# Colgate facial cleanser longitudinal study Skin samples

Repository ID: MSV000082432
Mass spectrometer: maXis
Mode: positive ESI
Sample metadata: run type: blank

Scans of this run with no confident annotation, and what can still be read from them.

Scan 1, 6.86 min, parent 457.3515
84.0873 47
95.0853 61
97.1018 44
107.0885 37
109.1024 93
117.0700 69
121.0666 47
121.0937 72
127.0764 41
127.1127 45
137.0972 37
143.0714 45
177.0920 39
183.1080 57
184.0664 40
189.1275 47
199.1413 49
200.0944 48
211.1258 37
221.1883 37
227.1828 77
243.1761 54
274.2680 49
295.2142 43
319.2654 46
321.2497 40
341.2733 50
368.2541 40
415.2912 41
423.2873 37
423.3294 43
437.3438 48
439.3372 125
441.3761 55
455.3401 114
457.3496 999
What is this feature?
Ion formula probably C24H50NaO6+. Another ion of the same compound would help confirm this.

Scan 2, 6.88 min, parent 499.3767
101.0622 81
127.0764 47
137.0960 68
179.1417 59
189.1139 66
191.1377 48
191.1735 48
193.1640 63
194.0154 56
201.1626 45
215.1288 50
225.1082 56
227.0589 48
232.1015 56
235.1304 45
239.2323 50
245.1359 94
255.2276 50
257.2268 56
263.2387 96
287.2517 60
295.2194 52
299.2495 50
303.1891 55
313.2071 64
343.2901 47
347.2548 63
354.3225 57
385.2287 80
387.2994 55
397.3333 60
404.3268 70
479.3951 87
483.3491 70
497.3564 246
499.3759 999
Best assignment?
Ion formula probably C30H52NaO4+. A better scan would help confirm this.

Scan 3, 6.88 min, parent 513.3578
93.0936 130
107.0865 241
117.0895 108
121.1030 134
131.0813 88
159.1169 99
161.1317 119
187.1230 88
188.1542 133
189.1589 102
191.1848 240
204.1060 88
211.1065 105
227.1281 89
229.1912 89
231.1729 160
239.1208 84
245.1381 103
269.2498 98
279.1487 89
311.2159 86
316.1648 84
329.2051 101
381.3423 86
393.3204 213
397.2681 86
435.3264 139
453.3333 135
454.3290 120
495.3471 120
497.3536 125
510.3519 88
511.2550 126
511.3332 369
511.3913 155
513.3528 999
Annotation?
Ion formula probably C32H49O5+.

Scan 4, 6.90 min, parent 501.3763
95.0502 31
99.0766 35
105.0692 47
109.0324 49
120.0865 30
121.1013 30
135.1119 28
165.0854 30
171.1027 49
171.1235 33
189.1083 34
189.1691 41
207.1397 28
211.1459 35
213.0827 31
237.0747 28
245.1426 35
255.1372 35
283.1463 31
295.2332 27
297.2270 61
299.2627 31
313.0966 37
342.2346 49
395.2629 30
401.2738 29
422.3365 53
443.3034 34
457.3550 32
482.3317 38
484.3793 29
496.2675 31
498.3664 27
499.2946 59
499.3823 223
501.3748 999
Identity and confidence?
Small ions: 135.1119 C5H15N2O2+, 121.1013 C9H13+, 95.0502 C6H7O+.

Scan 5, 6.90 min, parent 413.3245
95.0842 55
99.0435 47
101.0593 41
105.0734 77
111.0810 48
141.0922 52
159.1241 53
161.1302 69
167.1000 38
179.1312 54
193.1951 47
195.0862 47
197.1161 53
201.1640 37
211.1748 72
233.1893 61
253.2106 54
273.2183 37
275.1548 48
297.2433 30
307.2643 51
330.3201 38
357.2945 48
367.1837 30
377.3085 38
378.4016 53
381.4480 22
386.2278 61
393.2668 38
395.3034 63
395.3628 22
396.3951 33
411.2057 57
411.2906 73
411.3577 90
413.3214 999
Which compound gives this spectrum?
Ion formula probably C22H46NaO5+. Another ion of the same compound would help confirm this.

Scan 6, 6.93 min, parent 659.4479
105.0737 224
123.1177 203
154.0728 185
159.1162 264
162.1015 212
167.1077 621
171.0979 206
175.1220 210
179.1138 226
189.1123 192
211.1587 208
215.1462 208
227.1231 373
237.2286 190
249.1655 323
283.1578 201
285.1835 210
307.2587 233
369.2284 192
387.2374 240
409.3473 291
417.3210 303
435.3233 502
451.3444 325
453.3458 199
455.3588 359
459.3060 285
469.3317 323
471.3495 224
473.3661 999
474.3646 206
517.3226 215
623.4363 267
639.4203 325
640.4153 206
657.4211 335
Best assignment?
Small ions: 167.1077 C10H15O2+, 159.1162 C12H15+, 123.1177 C9H15+.

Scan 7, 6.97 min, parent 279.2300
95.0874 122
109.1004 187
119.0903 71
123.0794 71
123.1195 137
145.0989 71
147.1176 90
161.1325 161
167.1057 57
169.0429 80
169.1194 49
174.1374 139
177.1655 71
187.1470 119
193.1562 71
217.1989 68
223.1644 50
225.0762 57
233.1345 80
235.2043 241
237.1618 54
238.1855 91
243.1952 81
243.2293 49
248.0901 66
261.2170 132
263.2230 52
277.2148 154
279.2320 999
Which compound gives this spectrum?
Ion formula probably C18H31O2+.

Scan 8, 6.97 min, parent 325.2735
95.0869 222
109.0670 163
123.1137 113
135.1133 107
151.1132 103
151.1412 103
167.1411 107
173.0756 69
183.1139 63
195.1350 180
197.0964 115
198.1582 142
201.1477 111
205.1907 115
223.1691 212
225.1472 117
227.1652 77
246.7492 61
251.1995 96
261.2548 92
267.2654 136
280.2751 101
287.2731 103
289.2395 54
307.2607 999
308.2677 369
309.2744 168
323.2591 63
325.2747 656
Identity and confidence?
Composition C20H37O3+; not identified further. A better scan would help confirm this.

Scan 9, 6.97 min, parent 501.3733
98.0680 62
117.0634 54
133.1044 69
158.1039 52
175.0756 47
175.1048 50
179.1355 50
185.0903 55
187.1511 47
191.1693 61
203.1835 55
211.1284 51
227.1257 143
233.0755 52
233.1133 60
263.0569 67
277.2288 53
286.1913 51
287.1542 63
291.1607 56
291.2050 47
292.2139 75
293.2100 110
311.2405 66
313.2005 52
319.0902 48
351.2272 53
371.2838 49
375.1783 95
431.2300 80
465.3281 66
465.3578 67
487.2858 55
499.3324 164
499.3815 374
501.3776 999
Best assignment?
Ion formula probably C26H54NaO7+. Another ion of the same compound would help confirm this.

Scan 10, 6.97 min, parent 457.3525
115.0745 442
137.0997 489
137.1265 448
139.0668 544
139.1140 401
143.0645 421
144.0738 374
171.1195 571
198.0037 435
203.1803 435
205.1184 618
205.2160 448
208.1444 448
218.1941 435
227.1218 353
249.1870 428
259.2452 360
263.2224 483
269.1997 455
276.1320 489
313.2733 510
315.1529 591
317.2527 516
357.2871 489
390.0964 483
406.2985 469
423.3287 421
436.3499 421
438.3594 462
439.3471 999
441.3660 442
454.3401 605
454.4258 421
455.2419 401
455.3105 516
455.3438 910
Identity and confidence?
Ion formula probably C24H50NaO6+. Another ion of the same compound would help confirm this.

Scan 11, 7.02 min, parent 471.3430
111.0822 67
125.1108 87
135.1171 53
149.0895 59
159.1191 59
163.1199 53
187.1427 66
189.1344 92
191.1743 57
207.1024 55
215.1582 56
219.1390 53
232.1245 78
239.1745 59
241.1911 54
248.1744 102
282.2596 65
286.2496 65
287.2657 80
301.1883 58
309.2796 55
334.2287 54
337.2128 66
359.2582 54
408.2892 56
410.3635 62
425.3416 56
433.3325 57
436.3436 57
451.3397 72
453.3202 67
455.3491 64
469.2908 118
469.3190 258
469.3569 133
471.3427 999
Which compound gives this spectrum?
Ion formula probably C30H47O4+. A better scan would help confirm this.

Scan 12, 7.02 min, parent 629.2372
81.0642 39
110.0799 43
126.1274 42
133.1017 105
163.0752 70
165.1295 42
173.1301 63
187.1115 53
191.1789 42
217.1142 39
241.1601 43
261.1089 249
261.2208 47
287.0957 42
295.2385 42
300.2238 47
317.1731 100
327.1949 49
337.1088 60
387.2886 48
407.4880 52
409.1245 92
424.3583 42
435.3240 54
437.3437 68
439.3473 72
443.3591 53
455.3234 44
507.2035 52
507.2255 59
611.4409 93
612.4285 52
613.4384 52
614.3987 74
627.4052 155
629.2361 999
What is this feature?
Small ions: 133.1017 C10H13+, 126.1274 C8H16N+.

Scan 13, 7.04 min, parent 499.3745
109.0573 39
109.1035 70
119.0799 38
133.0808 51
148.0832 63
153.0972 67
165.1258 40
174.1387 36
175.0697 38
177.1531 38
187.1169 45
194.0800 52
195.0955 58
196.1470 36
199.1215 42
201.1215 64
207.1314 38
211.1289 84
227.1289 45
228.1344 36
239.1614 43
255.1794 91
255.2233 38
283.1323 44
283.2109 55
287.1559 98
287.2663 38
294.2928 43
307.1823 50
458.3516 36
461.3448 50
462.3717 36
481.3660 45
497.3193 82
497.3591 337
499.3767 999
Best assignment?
Ion formula probably C30H52NaO4+. A better scan would help confirm this.

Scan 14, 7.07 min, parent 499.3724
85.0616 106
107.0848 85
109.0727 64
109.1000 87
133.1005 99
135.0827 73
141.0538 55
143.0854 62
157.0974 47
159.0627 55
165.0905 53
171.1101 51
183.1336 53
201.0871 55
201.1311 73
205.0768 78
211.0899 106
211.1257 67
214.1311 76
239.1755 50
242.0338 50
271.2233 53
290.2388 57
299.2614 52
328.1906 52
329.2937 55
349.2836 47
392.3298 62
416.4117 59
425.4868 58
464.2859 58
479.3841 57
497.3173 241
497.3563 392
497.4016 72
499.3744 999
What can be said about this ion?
Small ions: 143.0854 C11H11+.

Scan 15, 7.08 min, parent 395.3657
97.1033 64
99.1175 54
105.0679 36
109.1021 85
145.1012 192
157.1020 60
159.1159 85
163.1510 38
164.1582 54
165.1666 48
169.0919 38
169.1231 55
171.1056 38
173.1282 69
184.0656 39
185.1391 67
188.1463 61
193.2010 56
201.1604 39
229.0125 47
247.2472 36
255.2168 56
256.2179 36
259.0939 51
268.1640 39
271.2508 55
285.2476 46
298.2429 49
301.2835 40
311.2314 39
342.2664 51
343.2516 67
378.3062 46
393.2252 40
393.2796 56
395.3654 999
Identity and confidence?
Ion formula probably C29H47+. A better scan would help confirm this.

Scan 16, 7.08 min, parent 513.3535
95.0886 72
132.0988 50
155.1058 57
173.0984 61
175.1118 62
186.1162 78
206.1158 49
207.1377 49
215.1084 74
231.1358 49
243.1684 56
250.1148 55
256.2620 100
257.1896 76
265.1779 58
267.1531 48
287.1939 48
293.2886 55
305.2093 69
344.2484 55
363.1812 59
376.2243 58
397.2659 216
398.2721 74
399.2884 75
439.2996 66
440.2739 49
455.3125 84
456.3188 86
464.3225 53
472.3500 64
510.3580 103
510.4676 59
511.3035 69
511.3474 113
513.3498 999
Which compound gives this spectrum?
Ion formula probably C30H50NaO5+. A better scan would help confirm this.
